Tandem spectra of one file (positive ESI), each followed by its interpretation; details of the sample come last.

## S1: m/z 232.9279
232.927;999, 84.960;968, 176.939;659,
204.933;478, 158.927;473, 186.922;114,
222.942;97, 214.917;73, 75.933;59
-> Likely inorganic or metal-containing ion. RT 2.5 min.

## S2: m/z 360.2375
360.238;999 [C18H34NO6+ (precursor)], 260.148;838 [C12H22NO5+], 220.118;407 [C9H18NO5+],
159.065;125 [C7H11O4+], 146.118;80 [C7H16NO2+], 297.676;76,
261.153;73, 337.832;69
-> Likely formula C18H33NO6 ([M+H]+, ion C18H34NO6+). Likely class: Fatty Acyls. This scan alone may not settle the call. RT 2.4 min.
Chance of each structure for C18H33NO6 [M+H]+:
  COC(=O)CCC(=O)OCCOCCN1C(C)(C)CC(O)CC1(C)C (in silico): 11%
  COC(=O)CCC(=O)OC1CC(C)(C)N(OCC(C)(C)O)C(C)(C)C1: 6%
  not listed: 83%

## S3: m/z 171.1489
171.149;999 [C9H19N2O+ (precursor)], 89.071;942 [C3H9N2O+ loss of C6H10], 72.045;720 [C3H6NO+ loss of C6H13N],
148.977;334, 83.086;158 [C6H11+ loss of C3H8N2O], 130.966;109,
125.961;37, 107.950;34, 89.940;31,
97.008;26, 55.055;25, 148.018;24,
104.090;23
-> Likely formula C9H18N2O ([M+H]+, ion C9H19N2O+). RT 2.4 min.
Chance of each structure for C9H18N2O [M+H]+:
  3-Cyclohexyl-1,1-dimethylurea, CN(C)C(=O)NC1CCCCC1: 50%
  not listed: 50%

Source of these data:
Species: Mus musculus
Mass spectrometer: Q Exactive
Preparation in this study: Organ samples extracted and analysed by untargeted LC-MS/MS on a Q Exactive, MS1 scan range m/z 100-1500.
Sample metadata: material: blood; sex: female
Data set: ABX 3D Mouse Plates 22-28
